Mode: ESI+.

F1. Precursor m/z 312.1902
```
98.0952(197) [C6H12N+]
111.1026(136)
112.1111(165) [C7H14N+]
114.0552(142) [C5H8NO2+]
116.0706(306) [C5H10NO2+]
136.0777(185) [C8H10NO+]
139.1213(211) [C8H15N2+]
142.0879(144) [C7H12NO2+]
146.0622(226)
153.1012(410) [C8H13N2O+]
157.0757(130) [C10H9N2+]
159.0938(142)
169.0961(141) [C8H13N2O2+]
169.1320(307) [C9H17N2O+]
174.0551(117)
175.0850(120)
183.1152(140) [C14H15+]
184.0731(122)
197.1259(230)
199.1069(1000) [C9H15N2O3+]
200.1146(217)
270.1343(149)
```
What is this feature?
[M+H]+ of C15H25N3O4; a weak lead is Val-pro-pro, CC(C)C(N)C(=O)N1CCCC1C(=O)N1CCCC1C(=O)O or something close to it. A better scan would help confirm this. Observed at 2.0 min.
Possible structures for C15H25N3O4 [M+H]+ (probability): Val-pro-pro, CC(C)C(N)C(=O)N1CCCC1C(=O)N1CCCC1C(=O)O: 0.35; other: 0.65

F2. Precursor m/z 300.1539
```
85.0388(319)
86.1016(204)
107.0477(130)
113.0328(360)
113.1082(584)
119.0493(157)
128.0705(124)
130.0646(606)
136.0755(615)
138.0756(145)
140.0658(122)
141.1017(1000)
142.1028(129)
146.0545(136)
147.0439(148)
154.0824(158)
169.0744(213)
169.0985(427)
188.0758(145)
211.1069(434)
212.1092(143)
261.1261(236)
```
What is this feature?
By mass alone: 113.1082 C6H13N2+, 113.0328 C4H5N2O2+, 85.0388 C3H5N2O+. Formula: undetermined. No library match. Observed at 2.0 min.

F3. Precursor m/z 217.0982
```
94.9810(63)
95.0585(65)
110.0720(69)
115.0559(107) [C9H7+]
116.0520(78)
127.0605(63)
130.0643(93) [C9H8N+]
132.0445(144) [C8H6NO+]
142.0631(68)
143.0731(350)
144.0809(1000) [C10H10N+]
145.0800(131)
147.0578(74)
148.0478(62)
155.0586(102) [C10H7N2+]
156.0479(68)
158.0301(79)
169.0764(64) [C11H9N2+]
171.0854(80)
172.0774(66) [C11H10NO+]
179.0605(64)
198.0892(64)
```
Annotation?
Tentative composition C12H13N2O2+. Observed at 2.0 min.

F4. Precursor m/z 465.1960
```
110.0712(185) [C5H8N3+]
116.0710(298) [C5H10NO2+]
119.0504(125) [C8H7O+]
120.0792(111) [C8H10N+]
134.0704(80) [C7H8N3+]
136.0764(1000) [C8H10NO+]
137.0800(137)
142.0881(71) [C7H12NO2+]
156.0779(175) [C6H10N3O2+]
159.0766(478) [C6H11N2O3+]
166.0497(71) [C8H8NO3+]
167.0760(79)
173.1230(68)
175.1100(71)
187.0710(174) [C7H11N2O4+]
226.0723(80) [C10H12NO5+]
229.1532(97) [C11H21N2O3+]
263.0993(107) [C8H15N4O6+]
279.1317(166)
339.1154(87) [C15H19N2O7+]
350.1330(76) [C16H20N3O6+]
450.1431(76)
```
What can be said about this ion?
Likely formula C21H28N4O8 ([M+H]+, ion C21H29N4O8+). A better scan would help confirm this. Observed at 2.1 min.

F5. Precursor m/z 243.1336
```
84.0452(1000) [C4H6NO+]
85.0535(151)
85.0791(219)
86.0966(702) [C5H12N+]
102.0943(340)
103.0574(240)
109.0890(160)
110.0700(187)
113.1068(197) [C6H13N2+]
120.0798(340) [C8H10N+]
121.0652(162) [C8H9O+]
123.1189(182)
128.1112(257)
129.0642(189) [C5H9N2O2+]
130.0644(464) [C9H8N+]
141.1010(298) [C7H13N2O+]
154.0737(529)
169.1326(160) [C9H17N2O+]
172.1101(238)
180.0780(165)
197.1288(767) [C10H17N2O2+]
212.1162(153)
```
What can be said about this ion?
Tentative composition C11H19N2O4+. Likely class: Carboxylic acids and derivatives. Observed at 2.1 min.
Possible structures (probability): Pyroglutamylleucine, CC(C)CC(NC(=O)C1CCC(=O)N1)C(=O)O as [M+H]+: 0.13; gamma-Glu-Ile, CCC(C)C(NC(=O)CCC(N)C(=O)O)C(=O)O as [M+H-H2O]+: 0.04; other: 0.83

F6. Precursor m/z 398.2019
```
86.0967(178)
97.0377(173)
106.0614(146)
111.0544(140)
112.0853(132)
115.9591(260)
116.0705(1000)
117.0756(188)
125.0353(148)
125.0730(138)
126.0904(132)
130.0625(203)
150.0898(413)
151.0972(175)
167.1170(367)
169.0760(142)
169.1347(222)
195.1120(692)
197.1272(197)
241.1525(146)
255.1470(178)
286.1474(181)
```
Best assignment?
By mass alone: 116.0705 C5H10NO2+, 86.0967 C5H12N+. Commonly read as 86.0967 (leucine or isoleucine immonium), though other structures fit. Formula: undetermined. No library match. Observed at 2.1 min.

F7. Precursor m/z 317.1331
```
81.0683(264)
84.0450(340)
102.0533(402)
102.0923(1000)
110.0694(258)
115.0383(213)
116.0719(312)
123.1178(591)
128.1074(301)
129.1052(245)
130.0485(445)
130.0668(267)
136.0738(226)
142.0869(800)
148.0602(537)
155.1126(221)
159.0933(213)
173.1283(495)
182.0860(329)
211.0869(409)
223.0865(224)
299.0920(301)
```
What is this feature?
By mass alone: 123.1178 C9H15+, 116.0719 C5H10NO2+, 102.0533 C4H8NO2+, 84.0450 C4H6NO+. Commonly read as 84.0450 (glutamate or glutamine fragment), though other structures fit. Candidate ion formulas, none certain: C13H21N2O7+ 0.16. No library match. Observed at 2.1 min.

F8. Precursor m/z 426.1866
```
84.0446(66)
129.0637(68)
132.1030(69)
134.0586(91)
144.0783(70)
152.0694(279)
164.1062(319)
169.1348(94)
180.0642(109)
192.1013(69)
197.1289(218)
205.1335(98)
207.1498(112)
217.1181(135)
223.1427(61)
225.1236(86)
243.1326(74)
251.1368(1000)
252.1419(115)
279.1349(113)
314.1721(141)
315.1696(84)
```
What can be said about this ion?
Candidate ion formulas, none certain: C19H28N3O8+ 0.14. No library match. Observed at 2.1 min.

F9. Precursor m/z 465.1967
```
91.0535(41) [C7H7+]
99.0546(48) [C4H7N2O+]
102.0526(41)
110.0713(64) [C5H8N3+]
116.0711(272) [C5H10NO2+]
119.0497(72) [C8H7O+]
120.0818(58) [C8H10N+]
123.0583(52)
129.0647(74) [C5H9N2O2+]
136.0753(1000) [C8H10NO+]
137.0790(106)
142.0472(56)
142.0831(43)
156.0819(54) [C11H10N+]
159.0770(203) [C6H11N2O3+]
167.0806(61) [C8H11N2O2+]
187.0702(65) [C7H11N2O4+]
192.0625(45) [C5H10N3O5+]
265.0997(41)
279.1316(83)
339.1113(54)
350.1311(41) [C16H20N3O6+]
```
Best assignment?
Likely formula C21H28N4O8 ([M+H]+, ion C21H29N4O8+). A better scan would help confirm this. Observed at 2.1 min.

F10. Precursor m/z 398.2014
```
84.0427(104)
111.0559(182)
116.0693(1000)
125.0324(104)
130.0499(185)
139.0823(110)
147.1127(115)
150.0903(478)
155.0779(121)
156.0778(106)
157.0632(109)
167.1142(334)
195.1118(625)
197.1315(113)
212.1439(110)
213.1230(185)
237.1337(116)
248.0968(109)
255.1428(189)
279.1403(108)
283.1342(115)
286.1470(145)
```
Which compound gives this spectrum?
By mass alone: 116.0693 C5H10NO2+, 111.0559 C5H7N2O+. Formula: undetermined. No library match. Observed at 2.1 min.

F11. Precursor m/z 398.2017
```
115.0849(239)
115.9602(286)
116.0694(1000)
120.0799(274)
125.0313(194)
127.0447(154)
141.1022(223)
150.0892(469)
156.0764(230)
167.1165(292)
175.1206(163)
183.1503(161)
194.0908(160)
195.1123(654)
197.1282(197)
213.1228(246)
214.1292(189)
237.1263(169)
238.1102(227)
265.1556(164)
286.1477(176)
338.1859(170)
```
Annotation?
By mass alone: 116.0694 C5H10NO2+, 115.0849 C5H11N2O+. Formula: undetermined. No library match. Observed at 2.2 min.

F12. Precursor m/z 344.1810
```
86.0969(345) [C5H12N+]
96.0814(91) [C6H10N+]
110.0682(114)
112.0896(81)
116.0333(82) [C4H6NO3+]
116.0709(1000) [C5H10NO2+]
140.1066(88) [C8H14NO+]
141.1012(234) [C7H13N2O+]
142.0847(81) [C7H12NO2+]
142.1206(153)
146.0583(109) [C9H8NO+]
153.0681(80)
155.1167(240) [C8H15N2O+]
156.1029(271) [C8H14NO2+]
183.1129(118) [C9H15N2O2+]
184.0959(87) [C9H14NO3+]
185.0976(130) [C13H13O+]
187.0833(109)
200.1379(170) [C9H18N3O2+]
201.1233(982) [C9H17N2O3+]
202.1253(113)
273.1432(110) [C12H21N2O5+]
```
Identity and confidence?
[M+H]+ of C15H25N3O6; a weak lead is Asp-Ile-Pro, CCC(C)C(NC(=O)C(N)CC(=O)O)C(=O)N1CCCC1C(=O)O or something close to it. Likely class: Carboxylic acids and derivatives. Observed at 2.2 min.
Possible structures for C15H25N3O6 [M+H]+ (probability): Asp-Ile-Pro, CCC(C)C(NC(=O)C(N)CC(=O)O)C(=O)N1CCCC1C(=O)O: 0.38; Asp-Leu-Pro, CC(C)CC(NC(=O)C(N)CC(=O)O)C(=O)N1CCCC1C(=O)O: 0.04; other: 0.58

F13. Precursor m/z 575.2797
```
116.0714(441) [C5H10NO2+]
120.0809(675) [C8H10N+]
175.0833(238) [C5H11N4O3+]
185.0912(287) [C8H13N2O3+]
197.1297(199) [C10H17N2O2+]
201.1253(280)
211.1112(198) [C15H15O+]
216.0995(246)
217.1334(841) [C13H17N2O+]
226.1171(468)
227.1008(214)
229.1544(343) [C11H21N2O3+]
230.1122(371)
234.1068(203) [C8H16N3O5+]
245.1291(493) [C14H17N2O2+]
263.1355(466) [C9H19N4O5+]
331.1599(655)
334.1710(243) [C12H24N5O6+]
339.1138(340)
428.2117(1000)
429.2148(481)
575.2814(361) [C27H39N6O8+ (precursor)]
```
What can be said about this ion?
[M+H]+ of C27H38N6O8; a weak lead is NC(=O)CCC(NC(=O)C1CCCN1C(=O)C1CCCN1C(=O)C(N)Cc1ccccc1)C(=O)NC(CO)C(=O)O or something close to it. Likely class: Polypeptides. A better scan would help confirm this. Observed at 2.2 min.
Possible structures for C27H38N6O8 [M+H]+ (probability): NC(=O)CCC(NC(=O)C1CCCN1C(=O)C1CCCN1C(=O)C(N)Cc1ccccc1)C(=O)NC(CO)C(=O)O: 0.65; other: 0.35

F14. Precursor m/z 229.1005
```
84.0467(46)
98.0609(45) [C5H8NO+]
125.0703(935) [C6H9N2O+]
126.0735(76)
130.0619(71)
153.1019(263) [C8H13N2O+]
154.1036(40)
181.0962(1000) [C9H13N2O2+]
182.1004(149)
```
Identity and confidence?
[M+H]+ of C10H16N2O2S; a weak lead is cyclo(methionylpropyl), CSCCC1NC(=O)C2CCCN2C1=O or something close to it. Observed at 2.3 min.
Possible structures for C10H16N2O2S [M+H]+ (probability): cyclo(methionylpropyl), CSCCC1NC(=O)C2CCCN2C1=O: 0.56; other: 0.44

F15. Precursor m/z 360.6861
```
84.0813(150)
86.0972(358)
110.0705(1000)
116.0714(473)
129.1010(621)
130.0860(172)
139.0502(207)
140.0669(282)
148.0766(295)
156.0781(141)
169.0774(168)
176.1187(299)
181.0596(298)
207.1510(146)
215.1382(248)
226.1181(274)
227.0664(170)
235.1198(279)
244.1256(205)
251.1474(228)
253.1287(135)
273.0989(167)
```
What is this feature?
By mass alone: 116.0714 C5H10NO2+, 86.0972 C5H12N+, 84.0813 C5H10N+. Commonly read as 86.0972 (leucine or isoleucine immonium), though other structures fit. Formula: undetermined. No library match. Observed at 2.3 min.

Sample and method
Source given for the study: environmental samples
MS platform: maXis
Study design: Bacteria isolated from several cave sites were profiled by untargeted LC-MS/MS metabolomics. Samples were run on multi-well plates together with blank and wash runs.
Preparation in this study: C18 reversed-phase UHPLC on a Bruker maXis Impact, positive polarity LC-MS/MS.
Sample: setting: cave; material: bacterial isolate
Study: Cave Bacteria Metabolic Profiling
Tags: Cave Bacteria
